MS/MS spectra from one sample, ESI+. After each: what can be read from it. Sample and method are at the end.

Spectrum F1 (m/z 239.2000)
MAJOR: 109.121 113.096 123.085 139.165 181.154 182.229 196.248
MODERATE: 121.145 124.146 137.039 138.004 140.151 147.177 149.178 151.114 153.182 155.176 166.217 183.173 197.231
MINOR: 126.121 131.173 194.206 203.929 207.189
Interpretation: Ion formula probably C15H27O2+. Much of the strong signal is not assigned to this ion. tR 573 s.

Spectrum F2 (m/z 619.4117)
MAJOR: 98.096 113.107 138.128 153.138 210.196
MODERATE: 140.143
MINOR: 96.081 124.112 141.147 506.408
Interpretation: Low-mass fragments fit 153.138 C9H17N2+, 140.143 C9H18N+, 138.128 C9H16N+, 113.107 C6H13N2+, 98.096 C6H12N+. tR 592 s.

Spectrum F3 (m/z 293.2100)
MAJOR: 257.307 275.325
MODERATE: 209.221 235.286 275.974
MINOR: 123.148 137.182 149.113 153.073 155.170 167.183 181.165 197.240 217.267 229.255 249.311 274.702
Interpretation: Composition C18H29O3+; not identified further. This scan alone may not settle the call. Much of the strong signal is not assigned to this ion. tR 594 s.

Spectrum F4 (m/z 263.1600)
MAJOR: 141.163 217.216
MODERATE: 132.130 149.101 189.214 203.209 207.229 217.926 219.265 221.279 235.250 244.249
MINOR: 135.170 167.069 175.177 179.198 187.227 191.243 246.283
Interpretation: Ion formula probably C14H24NaO3+. This ion alone may not settle the call. Estimated probability 0.87. tR 600 s.
Peak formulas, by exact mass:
  141.163: C10H21+

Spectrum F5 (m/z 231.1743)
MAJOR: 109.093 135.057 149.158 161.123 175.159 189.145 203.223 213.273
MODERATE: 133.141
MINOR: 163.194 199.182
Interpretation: Composition C16H23O+; not identified further. This scan alone may not settle the call. Much of the strong signal is not assigned to this ion. tR 591 s.

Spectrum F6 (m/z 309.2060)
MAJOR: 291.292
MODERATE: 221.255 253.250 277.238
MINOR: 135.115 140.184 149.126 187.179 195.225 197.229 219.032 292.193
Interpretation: Ion formula probably C18H29O4+. This scan alone may not settle the call. Much of the strong signal is not assigned to this ion. tR 602 s.

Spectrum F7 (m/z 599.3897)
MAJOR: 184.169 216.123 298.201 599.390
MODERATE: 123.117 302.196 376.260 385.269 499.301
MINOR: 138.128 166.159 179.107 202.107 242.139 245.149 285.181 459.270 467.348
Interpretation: Low-mass fragments fit 166.159 C11H20N+, 123.117 C9H15+. tR 603 s.

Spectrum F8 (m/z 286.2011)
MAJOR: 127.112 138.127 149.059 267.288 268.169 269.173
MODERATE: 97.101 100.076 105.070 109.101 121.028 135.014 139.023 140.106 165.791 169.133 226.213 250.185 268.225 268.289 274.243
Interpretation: Low-mass fragments fit 138.127 C9H16N+, 109.101 C8H13+, 97.101 C7H13+. tR 578 s.

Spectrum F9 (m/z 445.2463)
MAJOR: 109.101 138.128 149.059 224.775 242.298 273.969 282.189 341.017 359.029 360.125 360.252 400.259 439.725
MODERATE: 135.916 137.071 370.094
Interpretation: Reads as siloxane background ion. This scan alone may not settle the call. Estimated probability 0.93. tR 579 s.

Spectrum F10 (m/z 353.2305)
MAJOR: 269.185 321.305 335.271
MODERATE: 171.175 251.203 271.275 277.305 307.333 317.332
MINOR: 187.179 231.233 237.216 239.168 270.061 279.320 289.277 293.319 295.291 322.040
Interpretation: Ion formula probably C20H33O5+. Much of the strong signal is not assigned to this ion. tR 597 s.

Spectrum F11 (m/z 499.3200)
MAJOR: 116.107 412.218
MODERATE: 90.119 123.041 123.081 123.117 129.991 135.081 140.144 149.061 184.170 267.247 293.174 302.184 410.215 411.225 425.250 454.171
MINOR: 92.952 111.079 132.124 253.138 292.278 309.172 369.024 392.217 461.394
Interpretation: Low-mass fragments fit 140.144 C9H18N+, 135.081 C9H11O+, 123.117 C9H15+, 123.081 C8H11O+. tR 588 s.

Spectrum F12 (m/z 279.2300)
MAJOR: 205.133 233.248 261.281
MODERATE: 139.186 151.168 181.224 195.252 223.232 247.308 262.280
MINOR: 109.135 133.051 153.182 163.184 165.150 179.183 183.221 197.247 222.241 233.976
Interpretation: Composition C18H31O2+; not identified further. This scan alone may not settle the call. Much of the strong signal is not assigned to this ion. tR 589 s.

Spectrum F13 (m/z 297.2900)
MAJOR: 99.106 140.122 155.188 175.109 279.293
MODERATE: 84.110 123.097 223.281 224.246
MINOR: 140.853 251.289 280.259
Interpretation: Composition C18H37N2O+; not identified further. This scan alone may not settle the call. Much of the strong signal is not assigned to this ion. tR 604 s.

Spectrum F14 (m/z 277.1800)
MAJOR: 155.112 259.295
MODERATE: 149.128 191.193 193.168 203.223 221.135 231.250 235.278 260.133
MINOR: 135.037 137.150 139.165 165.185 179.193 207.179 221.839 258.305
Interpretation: Ion formula probably C17H25O3+. This scan alone may not settle the call. Much of the strong signal is not assigned to this ion. tR 602 s.

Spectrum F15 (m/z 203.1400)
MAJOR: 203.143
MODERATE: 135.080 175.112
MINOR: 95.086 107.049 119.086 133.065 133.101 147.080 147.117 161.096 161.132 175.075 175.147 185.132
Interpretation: Likely formula C14H18O ([M+H]+, ion C14H19O+). Estimated probability 0.79. tR 583 s.
Peak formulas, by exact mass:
  95.086: C7H11+
  107.049: C7H7O+ (loss of C7H12)
  119.086: C9H11+ (loss of C5H8O)
  133.065: C9H9O+ (loss of C5H10)
  133.101: C10H13+ (loss of C4H6O)
  135.080: C9H11O+ (loss of C5H8)
  147.080: C10H11O+ (loss of C4H8)
  147.117: C11H15+ (loss of C3H4O)
  161.096: C11H13O+ (loss of C3H6)
  161.132: C12H17+ (loss of C2H2O)
  175.112: C12H15O+ (loss of C2H4)
  175.147: C13H19+ (loss of CO)
  185.132: C14H17+ (loss of H2O)
  203.143: C14H19O+ precursor

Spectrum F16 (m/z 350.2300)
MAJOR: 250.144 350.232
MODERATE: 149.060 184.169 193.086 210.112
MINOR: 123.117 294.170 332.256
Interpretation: Likely formula C20H31NO4 ([M+H]+, ion C20H32NO4+). Estimated probability 0.75. tR 581 s.
Peak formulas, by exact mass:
  149.060: C9H9O2+
  184.169: C11H22NO+
  193.086: C11H13O3+
  210.112: C11H16NO3+
  250.144: C14H20NO3+
  350.232: C20H32NO4+ precursor
Chance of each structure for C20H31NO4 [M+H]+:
  CC(=O)c1ccc(OCC(O)CN2C(C)(C)CC(O)CC2(C)C)cc1: 15%
  CC(=O)c1ccccc1OCC(O)CN1C(C)(C)CC(O)CC1(C)C: 5%
  none of these: 80%

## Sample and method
Organism: Homo sapiens
Mass spectrometer: LTQ Orbitrap Velos
Material: primary human airway epithelial cells
Time: 36 h
Method: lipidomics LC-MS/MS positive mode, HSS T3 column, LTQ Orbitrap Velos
Treatment: icMERS-CoV infection
Project: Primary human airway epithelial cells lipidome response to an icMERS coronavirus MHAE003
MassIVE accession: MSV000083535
